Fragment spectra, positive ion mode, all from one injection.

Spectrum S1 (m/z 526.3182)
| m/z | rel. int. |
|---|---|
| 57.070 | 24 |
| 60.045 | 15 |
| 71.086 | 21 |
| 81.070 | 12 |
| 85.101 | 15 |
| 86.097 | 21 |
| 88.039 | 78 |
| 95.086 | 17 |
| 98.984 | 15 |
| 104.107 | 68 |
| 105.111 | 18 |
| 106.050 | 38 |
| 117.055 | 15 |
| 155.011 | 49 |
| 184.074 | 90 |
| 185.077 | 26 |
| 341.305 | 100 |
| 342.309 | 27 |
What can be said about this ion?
Fragments with one fitting formula: 117.055 C5H9O3+, 106.050 C3H8NO3+, 104.107 C5H14NO+, 95.086 C7H11+, 88.039 C3H6NO2+, 86.097 C5H12N+, 85.101 C6H13+, 81.070 C6H9+, 71.086 C5H11+, 60.045 C2H6NO+, 57.070 C4H9+. Often a marker: 104.107 (choline); isomers are possible. Formula: undetermined. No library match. Retention 321 s.

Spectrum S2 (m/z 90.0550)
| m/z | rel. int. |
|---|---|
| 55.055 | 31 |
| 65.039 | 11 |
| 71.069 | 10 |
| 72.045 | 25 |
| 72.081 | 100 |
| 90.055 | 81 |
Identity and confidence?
Likely formula C3H7NO2 ([M+H]+, ion C3H8NO2+). Some main peaks are unassigned, so the spectrum may be mixed. Retention 322 s.

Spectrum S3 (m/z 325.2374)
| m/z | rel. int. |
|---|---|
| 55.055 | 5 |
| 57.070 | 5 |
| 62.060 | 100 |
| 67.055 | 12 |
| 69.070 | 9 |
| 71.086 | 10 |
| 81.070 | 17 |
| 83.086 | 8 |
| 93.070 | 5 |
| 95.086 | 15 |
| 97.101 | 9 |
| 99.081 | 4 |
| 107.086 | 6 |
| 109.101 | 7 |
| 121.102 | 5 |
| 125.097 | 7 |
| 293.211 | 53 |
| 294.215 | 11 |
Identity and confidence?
Ion formula C19H33O4+; adduct and structure open. This scan alone may not settle the call. Some main peaks are unassigned, so the spectrum may be mixed. Retention 322 s.

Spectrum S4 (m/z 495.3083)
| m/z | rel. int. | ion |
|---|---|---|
| 55.055 | 2 |  |
| 57.034 | 5 | C3H5O+ |
| 67.055 | 5 | C5H7+ |
| 69.070 | 5 | C5H9+ |
| 75.044 | 4 | C3H7O2+ |
| 81.070 | 10 | C6H9+ |
| 83.086 | 5 | C6H11+ |
| 95.086 | 10 | C7H11+ |
| 97.101 | 5 | C7H13+ |
| 98.984 | 58 | H4O4P+ |
| 104.107 | 4 |  |
| 109.101 | 7 | C8H13+ |
| 123.117 | 3 |  |
| 155.011 | 100 | C3H8O5P+ |
| 156.014 | 4 |  |
| 173.021 | 21 | C3H10O6P+ |
| 184.074 | 4 |  |
| 229.047 | 11 | C6H14O7P+ |
What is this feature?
Likely formula C24H47O8P ([M+H]+, ion C24H48O8P+). Retention 324 s.

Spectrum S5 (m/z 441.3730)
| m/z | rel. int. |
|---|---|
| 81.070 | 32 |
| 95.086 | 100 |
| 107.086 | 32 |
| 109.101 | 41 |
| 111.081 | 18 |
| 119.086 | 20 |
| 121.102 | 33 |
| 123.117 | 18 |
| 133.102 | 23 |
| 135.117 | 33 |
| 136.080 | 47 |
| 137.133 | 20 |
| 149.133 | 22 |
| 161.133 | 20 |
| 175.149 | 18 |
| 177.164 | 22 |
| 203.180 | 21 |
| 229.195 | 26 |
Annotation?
Fragments with one fitting formula: 161.133 C12H17+, 149.133 C11H17+, 137.133 C10H17+, 135.117 C10H15+, 133.102 C10H13+, 123.117 C9H15+, 121.102 C9H13+, 119.086 C9H11+, 111.081 C7H11O+, 109.101 C8H13+, 107.086 C8H11+, 95.086 C7H11+, 81.070 C6H9+. Formula: undetermined. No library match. Retention 324 s.

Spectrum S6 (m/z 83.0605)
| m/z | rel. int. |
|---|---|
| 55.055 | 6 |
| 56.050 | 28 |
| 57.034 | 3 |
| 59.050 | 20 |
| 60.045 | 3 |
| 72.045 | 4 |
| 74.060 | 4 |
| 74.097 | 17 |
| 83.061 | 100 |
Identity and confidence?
Ion formula C4H7N2+; adduct and structure open. Possibly formed in the source. Retention 326 s.

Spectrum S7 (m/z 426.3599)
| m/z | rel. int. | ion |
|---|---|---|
| 60.081 | 12 | C3H10N+ |
| 69.070 | 7 | C5H9+ |
| 81.070 | 11 | C6H9+ |
| 85.029 | 100 | C4H5O2+ |
| 95.086 | 16 | C7H11+ |
| 107.086 | 6 | C8H11+ |
| 109.101 | 14 | C8H13+ |
| 121.102 | 10 | C9H13+ |
| 123.117 | 6 | C9H15+ |
| 133.102 | 8 | C10H13+ |
| 135.117 | 8 | C10H15+ |
| 147.117 | 7 | C11H15+ |
| 149.133 | 7 | C11H17+ |
| 151.076 | 11 | C9H11O2+ |
| 165.091 | 36 | C10H13O2+ |
| 177.164 | 8 | C13H21+ |
| 189.164 | 7 | C14H21+ |
| 426.358 | 35 | C25H48NO4+ precursor |
Best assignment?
Ion formula C25H48NO4+; adduct and structure open. Likely class: Fatty Acyls. This scan alone may not settle the call. Retention 326 s.

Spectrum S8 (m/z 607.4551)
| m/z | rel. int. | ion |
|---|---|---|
| 67.055 | 1 |  |
| 81.070 | 2 |  |
| 95.086 | 1 |  |
| 293.209 | 7 | C16H30NaO3+ |
| 294.213 | 1 |  |
| 337.235 | 77 | C18H34NaO4+ |
| 338.239 | 15 |  |
| 339.241 | 1 |  |
| 607.455 | 100 | C34H64NaO7+ precursor |
Best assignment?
Ion formula probably C34H64NaO7+. Retention 326 s.

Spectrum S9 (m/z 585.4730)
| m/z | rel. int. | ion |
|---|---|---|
| 67.055 | 27 | C5H7+ |
| 69.070 | 19 | C5H9+ |
| 81.070 | 59 | C6H9+ |
| 83.086 | 17 | C6H11+ |
| 95.086 | 59 | C7H11+ |
| 97.101 | 18 | C7H13+ |
| 107.086 | 13 | C8H11+ |
| 109.101 | 40 | C8H13+ |
| 121.102 | 23 | C9H13+ |
| 123.117 | 25 | C9H15+ |
| 135.117 | 21 | C10H15+ |
| 137.133 | 13 | C10H17+ |
| 147.117 | 16 | C11H15+ |
| 161.133 | 16 | C12H17+ |
| 261.221 | 30 | C18H29O+ |
| 279.232 | 100 | C18H31O2+ |
| 280.235 | 20 |  |
| 297.243 | 43 | C18H33O3+ |
Which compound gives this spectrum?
Ion formula probably C34H65O7+. Retention 326 s.

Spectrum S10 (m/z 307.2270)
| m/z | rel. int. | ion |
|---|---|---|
| 55.055 | 40 | C4H7+ |
| 67.055 | 45 | C5H7+ |
| 79.054 | 68 | C6H7+ |
| 81.070 | 38 | C6H9+ |
| 83.086 | 30 | C6H11+ |
| 93.070 | 56 | C7H9+ |
| 95.086 | 33 | C7H11+ |
| 97.101 | 60 | C7H13+ |
| 105.070 | 38 | C8H9+ |
| 107.086 | 100 | C8H11+ |
| 109.101 | 33 | C8H13+ |
| 119.086 | 35 | C9H11+ |
| 121.102 | 33 | C9H13+ |
| 125.096 | 96 | C8H13O+ |
| 133.102 | 39 | C10H13+ |
| 147.117 | 29 | C11H15+ |
| 149.096 | 82 | C10H13O+ |
| 275.201 | 65 | C18H27O2+ |
Which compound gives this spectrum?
A weak lead: FA 18:4;O methyl ester, C19H30O3, [M+H]+. Retention 327 s.

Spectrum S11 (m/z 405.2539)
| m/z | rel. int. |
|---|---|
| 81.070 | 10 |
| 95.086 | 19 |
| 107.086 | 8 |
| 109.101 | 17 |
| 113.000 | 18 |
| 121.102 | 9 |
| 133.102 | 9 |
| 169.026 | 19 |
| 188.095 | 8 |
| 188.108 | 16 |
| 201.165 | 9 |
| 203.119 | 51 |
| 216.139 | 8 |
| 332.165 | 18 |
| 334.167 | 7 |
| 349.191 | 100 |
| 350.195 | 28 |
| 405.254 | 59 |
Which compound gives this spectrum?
Losses from the precursor: C4H8 to 349.191. Ranked ion formulas (unconfirmed): C26H33N2O2+ (76% of fragment height). Top candidate: [M+H]+ of C26H32N2O2. Assuming C26H33N2O2+: fragment formulas: 349.191 C22H25N2O2+, 332.165 C22H22NO2+, 216.139 C14H18NO+, 203.119 C12H15N2O+, 201.165 C15H21+, 188.108 C12H14NO+, 133.102 C10H13+, 121.102 C9H13+, 109.101 C8H13+, 107.086 C8H11+, 95.086 C7H11+, 81.070 C6H9+. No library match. Retention 328 s.

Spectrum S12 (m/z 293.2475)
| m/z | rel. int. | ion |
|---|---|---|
| 67.055 | 63 | C5H7+ |
| 69.070 | 12 | C5H9+ |
| 81.070 | 97 | C6H9+ |
| 83.086 | 10 | C6H11+ |
| 93.070 | 14 | C7H9+ |
| 95.086 | 100 | C7H11+ |
| 107.086 | 11 | C8H11+ |
| 109.101 | 44 | C8H13+ |
| 121.102 | 15 | C9H13+ |
| 123.117 | 25 | C9H15+ |
| 133.102 | 9 | C10H13+ |
| 135.117 | 13 | C10H15+ |
| 137.133 | 15 | C10H17+ |
| 149.133 | 9 | C11H17+ |
| 159.117 | 9 | C12H15+ |
| 173.133 | 11 |  |
| 243.211 | 9 | C18H27+ |
| 293.248 | 15 | C19H33O2+ precursor |
What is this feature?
A weak lead: FA 18:3 methyl ester, C19H32O2, [M+H]+. Retention 329 s.

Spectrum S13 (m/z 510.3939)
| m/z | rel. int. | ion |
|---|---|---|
| 57.034 | 3 |  |
| 60.081 | 4 | C3H10N+ |
| 71.049 | 3 |  |
| 81.070 | 3 |  |
| 86.097 | 12 | C5H12N+ |
| 95.086 | 3 |  |
| 104.107 | 100 | C5H14NO+ |
| 105.111 | 6 |  |
| 109.101 | 3 |  |
| 117.055 | 5 | C5H9O3+ |
| 125.000 | 6 | C2H6O4P+ |
| 131.071 | 4 | C6H11O3+ |
| 142.027 | 5 | C2H9NO4P+ |
| 145.086 | 18 | C7H13O3+ |
| 155.011 | 4 | C3H8O5P+ |
| 184.074 | 13 | C5H15NO4P+ |
| 339.290 | 3 |  |
| 510.394 | 10 | C26H57NO6P+ precursor |
Best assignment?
Likely formula C26H56NO6P ([M+H]+, ion C26H57NO6P+). Likely class: Glycerophospholipids. Retention 330 s.

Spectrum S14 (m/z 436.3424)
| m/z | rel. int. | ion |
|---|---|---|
| 57.034 | 32 | C3H5O+ |
| 67.055 | 43 | C5H7+ |
| 69.070 | 31 | C5H9+ |
| 79.054 | 32 | C6H7+ |
| 81.070 | 47 | C6H9+ |
| 91.054 | 46 | C7H7+ |
| 93.070 | 44 | C7H9+ |
| 95.086 | 45 | C7H11+ |
| 105.070 | 71 | C8H9+ |
| 107.086 | 28 | C8H11+ |
| 117.070 | 34 | C9H9+ |
| 119.086 | 36 | C9H11+ |
| 121.102 | 29 | C9H13+ |
| 123.044 | 28 | C7H7O2+ |
| 131.086 | 44 | C10H11+ |
| 133.102 | 29 | C10H13+ |
| 145.102 | 35 | C11H13+ |
| 312.160 | 100 |  |
What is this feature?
Ion formula C26H46NO4+; adduct and structure open. Retention 330 s.

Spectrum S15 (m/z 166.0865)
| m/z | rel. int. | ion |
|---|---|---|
| 59.061 | 4 |  |
| 83.061 | 6 |  |
| 103.054 | 3 |  |
| 107.049 | 2 |  |
| 107.061 | 2 |  |
| 120.081 | 100 | C8H10N+ phenylalanine immonium |
| 121.084 | 9 |  |
| 124.087 | 25 |  |
| 125.071 | 7 |  |
| 125.083 | 21 |  |
| 126.056 | 2 |  |
| 126.067 | 6 |  |
| 131.050 | 4 | C9H7O+ |
| 148.087 | 4 |  |
| 149.071 | 4 |  |
| 149.083 | 3 |  |
| 150.067 | 4 |  |
| 166.087 | 5 | C9H12NO2+ precursor |
Which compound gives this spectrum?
Likely Phenylalanine, NC(Cc1ccccc1)C(=O)O (C9H11NO2, [M+H]+). Likely class: Carboxylic acids and derivatives. Retention 331 s.
Candidates for C9H11NO2 [M+H]+, with the chance of each: Phenylalanine, NC(Cc1ccccc1)C(=O)O: 89% | none of these: 11%

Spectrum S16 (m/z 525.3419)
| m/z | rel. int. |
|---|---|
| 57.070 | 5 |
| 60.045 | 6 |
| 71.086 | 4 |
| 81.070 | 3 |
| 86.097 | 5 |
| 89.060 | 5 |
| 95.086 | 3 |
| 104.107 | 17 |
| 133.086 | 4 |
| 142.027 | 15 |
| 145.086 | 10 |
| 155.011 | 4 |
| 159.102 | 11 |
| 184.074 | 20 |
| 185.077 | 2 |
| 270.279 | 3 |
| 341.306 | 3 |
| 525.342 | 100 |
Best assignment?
Fragments with one fitting formula: 159.102 C8H15O3+, 145.086 C7H13O3+, 133.086 C6H13O3+, 104.107 C5H14NO+, 95.086 C7H11+, 89.060 C4H9O2+, 86.097 C5H12N+, 81.070 C6H9+, 71.086 C5H11+, 60.045 C2H6NO+, 57.070 C4H9+. Often a marker: 133.086 (polyethylene glycol unit), 104.107 (choline), 89.060 (polyethylene glycol unit); isomers are possible. Formula: undetermined. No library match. Retention 331 s.

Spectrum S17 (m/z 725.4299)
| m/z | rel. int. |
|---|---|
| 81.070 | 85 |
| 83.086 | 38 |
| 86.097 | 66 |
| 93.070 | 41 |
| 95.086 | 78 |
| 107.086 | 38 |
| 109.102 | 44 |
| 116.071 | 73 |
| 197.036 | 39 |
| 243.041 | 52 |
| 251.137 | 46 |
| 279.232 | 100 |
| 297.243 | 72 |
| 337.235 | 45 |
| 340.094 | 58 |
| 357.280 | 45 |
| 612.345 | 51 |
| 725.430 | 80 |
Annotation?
Fragments with one fitting formula: 116.071 C5H10NO2+, 109.102 C8H13+, 107.086 C8H11+, 95.086 C7H11+, 93.070 C7H9+, 86.097 C5H12N+, 83.086 C6H11+, 81.070 C6H9+. Formula: undetermined. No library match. Retention 332 s.

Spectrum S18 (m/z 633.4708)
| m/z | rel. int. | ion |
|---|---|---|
| 319.225 | 11 | C18H32NaO3+ |
| 320.228 | 2 |  |
| 335.220 | 1 |  |
| 337.235 | 100 | C18H34NaO4+ |
| 338.239 | 20 |  |
| 633.471 | 14 | C36H66NaO7+ precursor |
Identity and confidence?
Likely formula C36H66O7 ([M+Na]+, ion C36H66NaO7+). Retention 333 s.
Candidates for C36H66O7 [M+Na]+, with the chance of each: CCCCCC=CCC(O)C(O)CCCCCCCC(=O)OC(CCCCCCCC(=O)O)C(O)CC=CCCCCC (in silico): 6% | CCCCCC=CCC(O)C(O)CCCCCCCC(=O)OC(CC=CCCCCC)C(O)CCCCCCCC(=O)O (in silico): 3% | CCCCCCC(O)CC=CCCCCCCC(O)C(=O)OC(CCCCCCC=CCC(O)CCCCCC)C(=O)O (in silico): 3% | none of these: 88%

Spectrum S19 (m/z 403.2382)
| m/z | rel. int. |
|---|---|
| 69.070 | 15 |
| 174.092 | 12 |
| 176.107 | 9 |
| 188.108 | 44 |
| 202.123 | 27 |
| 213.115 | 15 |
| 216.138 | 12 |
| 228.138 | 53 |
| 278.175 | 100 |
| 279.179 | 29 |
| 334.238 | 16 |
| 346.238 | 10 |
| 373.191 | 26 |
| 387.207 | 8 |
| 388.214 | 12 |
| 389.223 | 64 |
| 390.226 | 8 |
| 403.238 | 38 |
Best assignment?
Fragments with one fitting formula: 69.070 C5H9+. Ranked ion formulas (unconfirmed): C18H35N4O4S+ (90% of fragment height). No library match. Retention 333 s.

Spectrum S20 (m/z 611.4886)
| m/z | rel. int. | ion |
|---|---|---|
| 67.055 | 61 | C5H7+ |
| 69.070 | 22 | C5H9+ |
| 81.070 | 98 | C6H9+ |
| 83.086 | 22 | C6H11+ |
| 93.070 | 31 | C7H9+ |
| 95.086 | 100 | C7H11+ |
| 107.086 | 36 | C8H11+ |
| 109.101 | 66 | C8H13+ |
| 121.102 | 48 | C9H13+ |
| 123.117 | 34 | C9H15+ |
| 133.102 | 22 | C10H13+ |
| 135.117 | 50 | C10H15+ |
| 147.117 | 23 | C11H15+ |
| 149.133 | 22 | C11H17+ |
| 261.222 | 32 | C18H29O+ |
| 277.216 | 30 | C18H29O2+ |
| 279.232 | 91 | C18H31O2+ |
| 297.243 | 31 | C18H33O3+ |
Annotation?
Ion formula probably C36H67O7+. Retention 333 s.
Candidates for C36H68O8 [M+H-H2O]+, with the chance of each: CCCCCC=CCC(O)C(O)CCCCCCCC(=O)OC(CCCCCCCC(=O)O)C(O)CCCCCCCCO (in silico): 7% | CCCCCC=CCC(O)C(O)CCCCCCCC(=O)OC(CCCCCCCC(=O)O)C(O)CC(O)CCCCCC (in silico): 6% | none of these: 87%

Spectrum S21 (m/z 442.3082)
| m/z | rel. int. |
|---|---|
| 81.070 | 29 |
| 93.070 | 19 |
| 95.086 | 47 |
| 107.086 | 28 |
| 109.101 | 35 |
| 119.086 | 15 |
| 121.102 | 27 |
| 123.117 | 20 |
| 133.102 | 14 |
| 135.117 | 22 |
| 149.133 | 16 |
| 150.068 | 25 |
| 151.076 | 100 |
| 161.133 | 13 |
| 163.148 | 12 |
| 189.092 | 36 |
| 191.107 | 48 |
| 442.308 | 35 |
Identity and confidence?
Ranked ion formulas (unconfirmed): C24H45NO4P+ (100% of fragment height); C26H40N3O3+ (100% of fragment height). Top candidate: [M+H]+ of C24H44NO4P. Assuming C24H45NO4P+: fragment formulas: 163.148 C12H19+, 161.133 C12H17+, 149.133 C11H17+, 135.117 C10H15+, 133.102 C10H13+, 123.117 C9H15+, 121.102 C9H13+, 119.086 C9H11+, 109.101 C8H13+, 107.086 C8H11+, 95.086 C7H11+, 93.070 C7H9+, 81.070 C6H9+. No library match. Retention 334 s.

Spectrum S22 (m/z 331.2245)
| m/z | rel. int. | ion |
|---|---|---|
| 57.070 | 4 | C4H9+ |
| 58.066 | 18 |  |
| 67.055 | 6 | C5H7+ |
| 72.045 | 19 |  |
| 79.054 | 5 | C6H7+ |
| 81.070 | 9 | C6H9+ |
| 91.054 | 63 | C7H7+ |
| 93.070 | 8 | C7H9+ |
| 95.086 | 8 | C7H11+ |
| 105.070 | 7 | C8H9+ |
| 107.086 | 6 | C8H11+ |
| 109.101 | 4 | C8H13+ |
| 119.086 | 11 | C9H11+ |
| 121.102 | 5 | C9H13+ |
| 131.086 | 4 | C10H11+ |
| 133.102 | 6 | C10H13+ |
| 240.269 | 31 |  |
| 331.225 | 100 | C19H32NaO3+ precursor |
Which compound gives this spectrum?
A weak lead: FA 18:3;O methyl ester, C19H32O3, [M+Na]+. This ion alone may not settle the call. Retention 334 s.

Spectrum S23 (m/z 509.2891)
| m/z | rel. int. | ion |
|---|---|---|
| 57.070 | 3 | C4H9+ |
| 69.070 | 4 | C5H9+ |
| 81.070 | 4 | C6H9+ |
| 86.097 | 7 | C5H12N+ |
| 95.086 | 5 | C7H11+ |
| 97.101 | 3 | C7H13+ |
| 104.107 | 37 | C5H14NO+ |
| 107.086 | 3 | C8H11+ |
| 109.102 | 4 | C8H13+ |
| 117.055 | 19 | C5H9O3+ |
| 121.102 | 4 | C9H13+ |
| 142.027 | 4 | C6H6O4+• |
| 145.086 | 5 | C7H13O3+ |
| 155.011 | 4 |  |
| 184.074 | 6 | C9H12O4+• |
| 254.248 | 4 | C16H32NO+ |
| 282.280 | 5 | C18H36NO+ |
| 509.289 | 100 | C23H45N2O8S+ precursor |
Which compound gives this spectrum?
Ion formula probably C23H45N2O8S+. This spectrum alone may not be enough to confirm it. Retention 335 s.
Candidates for C23H44N2O8S [M+H]+, with the chance of each: C[N+](C)(C)CC(CC(=O)[O-])OC(=O)CCCCCCCCCCCCC(=O)NCCS(=O)(=O)O (in silico): 10% | none of these: 90%

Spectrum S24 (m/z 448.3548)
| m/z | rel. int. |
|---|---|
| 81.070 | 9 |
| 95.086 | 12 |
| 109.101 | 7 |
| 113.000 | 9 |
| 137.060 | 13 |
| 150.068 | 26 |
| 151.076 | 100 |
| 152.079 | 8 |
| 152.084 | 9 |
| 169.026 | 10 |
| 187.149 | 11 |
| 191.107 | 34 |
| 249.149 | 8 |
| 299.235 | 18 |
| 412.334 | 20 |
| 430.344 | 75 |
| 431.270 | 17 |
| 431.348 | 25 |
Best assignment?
Losses from the precursor: H2O to 430.344, 2 H2O to 412.334. Ranked ion formulas (unconfirmed): C26H46N3O3+ (75% of fragment height). Top candidate: [M+H]+ of C26H45N3O3. Assuming C26H46N3O3+: fragments: 430.344 C26H44N3O2+, 412.334 C26H42N3O+, 299.235 C16H31N2O3+, 249.149 C15H21O3+, 191.107 C12H15O2+, 187.149 C14H19+, 151.076 C9H11O2+, 137.060 C8H9O2+, 109.101 C8H13+, 95.086 C7H11+, 81.070 C6H9+. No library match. Retention 335 s.

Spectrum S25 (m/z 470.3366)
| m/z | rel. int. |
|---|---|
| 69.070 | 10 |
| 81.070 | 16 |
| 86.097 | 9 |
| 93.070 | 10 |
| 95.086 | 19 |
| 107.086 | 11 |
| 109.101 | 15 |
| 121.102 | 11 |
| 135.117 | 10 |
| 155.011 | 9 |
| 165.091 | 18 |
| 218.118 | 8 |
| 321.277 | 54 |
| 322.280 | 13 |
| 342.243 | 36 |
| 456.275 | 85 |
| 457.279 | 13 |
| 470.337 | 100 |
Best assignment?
Fragments with one fitting formula: 135.117 C10H15+, 121.102 C9H13+, 109.101 C8H13+, 107.086 C8H11+, 95.086 C7H11+, 93.070 C7H9+, 86.097 C5H12N+, 81.070 C6H9+, 69.070 C5H9+. Formula: undetermined. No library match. Retention 336 s.

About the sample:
Organism: Mus musculus
Acquired on: Q-Exactive
Run details: material: feces
Dataset: assorted dataset
